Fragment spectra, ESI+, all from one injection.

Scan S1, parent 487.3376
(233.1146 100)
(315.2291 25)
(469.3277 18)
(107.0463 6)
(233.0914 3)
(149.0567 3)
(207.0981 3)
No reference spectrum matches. Candidate ion formulas, none certain: C28H48NaO5+, score 0.29. Mass differences fit H2O to 469.3277. Retention time: 7.7 min.

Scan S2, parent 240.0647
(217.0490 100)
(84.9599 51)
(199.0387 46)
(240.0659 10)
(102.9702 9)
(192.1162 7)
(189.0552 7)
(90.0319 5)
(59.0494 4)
Likely calcium adduct ion: CaC8H14N3O3+. (p = 0.84). Retention time: 7.6 min.

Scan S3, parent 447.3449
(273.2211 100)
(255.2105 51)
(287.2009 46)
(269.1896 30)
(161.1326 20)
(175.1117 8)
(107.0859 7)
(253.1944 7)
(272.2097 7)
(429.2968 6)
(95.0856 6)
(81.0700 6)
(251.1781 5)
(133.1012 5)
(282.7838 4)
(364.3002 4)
Best ion formula, uncertain: C28H47O4+. (p = 0.51). Retention time: 7.6 min.
Peaks:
- 287.2009 C19H27O2+
- 273.2211 C19H29O+
- 255.2105 C19H27+
- 175.1117 C12H15O+
- 161.1326 C12H17+
- 133.1012 C10H13+
- 107.0859 C8H11+
- 95.0856 C7H11+
- 81.0700 C6H9+

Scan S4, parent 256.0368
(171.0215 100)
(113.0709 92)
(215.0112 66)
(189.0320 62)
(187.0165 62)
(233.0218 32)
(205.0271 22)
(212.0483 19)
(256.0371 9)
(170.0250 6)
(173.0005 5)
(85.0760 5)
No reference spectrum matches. Candidate ion formulas, none certain: C9H10N3O4S+, score 0.09. Mass differences fit CO2 to 212.0483. By mass alone: 113.0709 C5H9N2O+. Retention time: 7.8 min.

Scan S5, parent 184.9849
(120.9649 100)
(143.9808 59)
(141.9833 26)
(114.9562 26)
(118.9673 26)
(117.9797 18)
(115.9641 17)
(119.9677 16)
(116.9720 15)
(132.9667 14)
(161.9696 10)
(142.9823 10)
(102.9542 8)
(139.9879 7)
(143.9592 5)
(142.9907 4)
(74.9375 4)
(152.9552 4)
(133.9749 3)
Reads as inorganic or metal-containing ion. (p = 0.80). Retention time: 7.6 min.

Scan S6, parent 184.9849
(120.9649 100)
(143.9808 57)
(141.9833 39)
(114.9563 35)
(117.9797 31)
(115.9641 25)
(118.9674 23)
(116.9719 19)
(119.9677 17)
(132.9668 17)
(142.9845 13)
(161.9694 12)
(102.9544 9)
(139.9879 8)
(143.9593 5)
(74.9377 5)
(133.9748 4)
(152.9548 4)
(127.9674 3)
Reads as inorganic or metal-containing ion. (p = 0.80). Retention time: 7.7 min.

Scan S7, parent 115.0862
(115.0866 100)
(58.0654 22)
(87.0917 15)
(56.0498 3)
Likely formula C5H10N2O ([M+H]+, ion C5H11N2O+). (p = 0.90). Retention time: 7.7 min.
Peaks:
- 115.0866 C5H11N2O+ (precursor)
- 87.0917 C4H11N2+ (CO lost)
- 58.0654 C3H8N+ (C2H3NO lost)
- 56.0498 C3H6N+ (C2H5NO lost)
Candidates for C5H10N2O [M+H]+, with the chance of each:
- 1,3-Dimethyl-2-imidazolidinone, CN1CCN(C)C1=O 0.34
- 1-methylpiperazin-2-one, CN1CCNCC1=O 0.07
- something else 0.59

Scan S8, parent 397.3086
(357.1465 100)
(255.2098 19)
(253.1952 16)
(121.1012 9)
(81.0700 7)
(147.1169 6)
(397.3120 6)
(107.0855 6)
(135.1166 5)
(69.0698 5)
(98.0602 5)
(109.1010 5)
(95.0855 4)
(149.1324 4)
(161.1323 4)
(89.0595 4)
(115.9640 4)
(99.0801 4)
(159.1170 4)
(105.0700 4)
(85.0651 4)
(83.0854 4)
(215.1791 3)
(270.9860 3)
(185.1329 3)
Ion formula C27H41O2+; adduct and structure open. A better scan would help confirm this. Some main peaks are unassigned, so the spectrum may be mixed. Retention time: 7.8 min.

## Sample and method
Organism: Ovis aries
Instrument: Q Exactive
Sample: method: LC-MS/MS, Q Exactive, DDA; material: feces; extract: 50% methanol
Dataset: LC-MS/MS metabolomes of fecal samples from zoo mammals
